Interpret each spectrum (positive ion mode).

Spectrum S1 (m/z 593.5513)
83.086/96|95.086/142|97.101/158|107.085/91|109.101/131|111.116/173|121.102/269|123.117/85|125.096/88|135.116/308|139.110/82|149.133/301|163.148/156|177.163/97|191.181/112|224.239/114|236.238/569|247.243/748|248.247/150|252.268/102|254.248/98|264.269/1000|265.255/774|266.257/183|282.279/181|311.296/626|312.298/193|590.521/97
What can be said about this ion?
Composition C38H73O4+; not identified further. Likely class: Fatty Acyls. A better scan would help confirm this. Eluted at 10.1 min.
Peak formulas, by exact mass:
m/z 83.086 C6H11+
m/z 95.086 C7H11+
m/z 97.101 C7H13+
m/z 107.085 C8H11+
m/z 109.101 C8H13+
m/z 111.116 C8H15+
m/z 121.102 C9H13+
m/z 123.117 C9H15+
m/z 125.096 C8H13O+
m/z 135.116 C10H15+
m/z 149.133 C11H17+
m/z 163.148 C12H19+
m/z 177.163 C13H21+
m/z 191.181 C14H23+
m/z 247.243 C18H31+
m/z 265.255 C18H33O+
m/z 311.296 C20H39O2+

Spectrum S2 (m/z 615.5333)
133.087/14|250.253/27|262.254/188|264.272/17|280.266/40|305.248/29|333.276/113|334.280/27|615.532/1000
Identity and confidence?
Composition C38H72NaO4+; not identified further. This ion alone may not settle the call. Eluted at 10.1 min.

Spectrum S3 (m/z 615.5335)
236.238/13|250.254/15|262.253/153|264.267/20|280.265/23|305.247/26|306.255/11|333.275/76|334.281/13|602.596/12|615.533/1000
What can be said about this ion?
Composition C38H72NaO4+; not identified further. This ion alone may not settle the call. Eluted at 10.2 min.

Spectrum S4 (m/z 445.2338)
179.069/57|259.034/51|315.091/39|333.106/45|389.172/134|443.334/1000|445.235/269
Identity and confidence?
Ion formula probably C20H39NaO7P+. Some main peaks are unassigned, so the spectrum may be mixed. Eluted at 10.2 min.

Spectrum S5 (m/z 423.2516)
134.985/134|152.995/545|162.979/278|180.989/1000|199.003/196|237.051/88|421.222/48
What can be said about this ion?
Ion C20H40O7P+, likely [M+H]+ of C20H39O7P; structure open. A better scan would help confirm this. Eluted at 10.2 min.
Candidates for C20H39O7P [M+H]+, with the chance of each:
dibutyl 2-dibutoxyphosphorylbutanedioate, CCCCOC(=O)CC(C(=O)OCCCC)P(=O)(OCCCC)OCCCC (0.30)
(1,4-dioctoxy-1,4-dioxobutan-2-yl)phosphonic acid, CCCCCCCCOC(=O)CC(C(=O)OCCCCCCCC)P(=O)(O)O (0.11)
none of these (0.59)
Peak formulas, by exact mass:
m/z 134.985 C3H4O4P+
m/z 152.995 C3H6O5P+
m/z 162.979 C4H4O5P+
m/z 180.989 C4H6O6P+
m/z 237.051 C8H14O6P+

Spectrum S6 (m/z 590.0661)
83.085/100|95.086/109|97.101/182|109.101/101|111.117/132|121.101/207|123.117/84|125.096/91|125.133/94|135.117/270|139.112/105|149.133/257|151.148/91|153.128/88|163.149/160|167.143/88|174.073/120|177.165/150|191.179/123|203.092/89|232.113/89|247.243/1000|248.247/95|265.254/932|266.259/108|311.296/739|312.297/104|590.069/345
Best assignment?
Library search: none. No formula scored well. By mass alone: 125.133 C9H17+, 111.117 C8H15+, 97.101 C7H13+, 83.085 C6H11+. Eluted at 10.3 min.

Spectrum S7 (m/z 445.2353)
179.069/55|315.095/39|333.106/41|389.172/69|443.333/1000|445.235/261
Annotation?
Ion formula probably C20H39NaO7P+. Some main peaks are unassigned, so the spectrum may be mixed. Eluted at 10.3 min.

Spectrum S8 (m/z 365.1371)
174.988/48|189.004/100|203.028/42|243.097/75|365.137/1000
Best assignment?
Ion formula probably C20H22NaO5+. A better scan would help confirm this. Eluted at 10.3 min.

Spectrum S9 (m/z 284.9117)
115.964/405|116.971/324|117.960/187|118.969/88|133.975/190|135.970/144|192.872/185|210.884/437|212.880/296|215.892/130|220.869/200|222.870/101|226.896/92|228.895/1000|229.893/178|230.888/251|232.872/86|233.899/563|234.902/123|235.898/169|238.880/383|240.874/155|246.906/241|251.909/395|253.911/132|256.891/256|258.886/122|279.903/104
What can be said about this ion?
Likely inorganic or metal-containing ion. Eluted at 10.6 min.

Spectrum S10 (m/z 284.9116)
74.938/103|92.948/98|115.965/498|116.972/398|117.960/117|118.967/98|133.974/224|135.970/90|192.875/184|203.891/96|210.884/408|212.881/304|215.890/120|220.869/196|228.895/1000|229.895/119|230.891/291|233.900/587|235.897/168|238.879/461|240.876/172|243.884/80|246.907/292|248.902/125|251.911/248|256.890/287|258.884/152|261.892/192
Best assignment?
Likely inorganic or metal-containing ion. Eluted at 10.7 min.

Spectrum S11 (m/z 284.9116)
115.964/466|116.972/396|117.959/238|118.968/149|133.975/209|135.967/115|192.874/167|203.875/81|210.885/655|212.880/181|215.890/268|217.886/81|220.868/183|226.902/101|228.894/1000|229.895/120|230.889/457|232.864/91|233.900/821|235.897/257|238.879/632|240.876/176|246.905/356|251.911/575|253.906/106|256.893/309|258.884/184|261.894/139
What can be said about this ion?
Likely inorganic or metal-containing ion. Eluted at 10.7 min.

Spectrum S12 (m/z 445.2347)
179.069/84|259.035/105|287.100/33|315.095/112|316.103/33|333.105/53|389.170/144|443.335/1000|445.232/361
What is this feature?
Ion formula probably C20H39NaO7P+. Some main peaks are unassigned, so the spectrum may be mixed. Eluted at 10.8 min.

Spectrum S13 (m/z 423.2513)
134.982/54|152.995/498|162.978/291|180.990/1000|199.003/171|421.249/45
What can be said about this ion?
Tentatively dibutyl 2-dibutoxyphosphorylbutanedioate, CCCCOC(=O)CC(C(=O)OCCCC)P(=O)(OCCCC)OCCCC (C20H39O7P, [M+H]+). A better scan would help confirm this. Eluted at 10.8 min.
Candidates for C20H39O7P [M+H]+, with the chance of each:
dibutyl 2-dibutoxyphosphorylbutanedioate, CCCCOC(=O)CC(C(=O)OCCCC)P(=O)(OCCCC)OCCCC (0.58)
none of these (0.42)
Peak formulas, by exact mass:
m/z 152.995 C3H6O5P+
m/z 162.978 C4H4O5P+
m/z 180.990 C4H6O6P+

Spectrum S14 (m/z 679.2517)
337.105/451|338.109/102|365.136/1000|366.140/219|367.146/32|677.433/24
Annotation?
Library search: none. Formula candidates: C40H39O10+ (94% of fragment height). Eluted at 11.1 min.

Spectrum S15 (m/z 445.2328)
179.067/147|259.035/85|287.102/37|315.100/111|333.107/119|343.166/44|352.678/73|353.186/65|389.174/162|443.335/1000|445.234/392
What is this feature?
Ion formula probably C20H39NaO7P+. Eluted at 11.3 min.

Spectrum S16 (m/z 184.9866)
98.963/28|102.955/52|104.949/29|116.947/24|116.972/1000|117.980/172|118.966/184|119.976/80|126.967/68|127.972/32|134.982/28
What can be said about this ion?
Likely inorganic or metal-containing ion. Eluted at 11.3 min.

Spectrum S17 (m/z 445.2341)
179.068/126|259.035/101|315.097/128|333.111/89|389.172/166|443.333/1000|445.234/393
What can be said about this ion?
Ion formula probably C20H39NaO7P+. Eluted at 11.8 min.

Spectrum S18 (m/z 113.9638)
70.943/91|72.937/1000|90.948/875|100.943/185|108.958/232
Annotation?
Likely inorganic or metal-containing ion. Eluted at 12.3 min.

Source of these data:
Sample origin: Homo sapiens
Instrument: maXis
Preparation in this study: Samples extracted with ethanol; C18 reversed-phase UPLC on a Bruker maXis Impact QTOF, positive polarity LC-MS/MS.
Material: feces
Clinical group: healthy late preterm infant
Method: C18 RP-UPLC maXis Impact positive mode
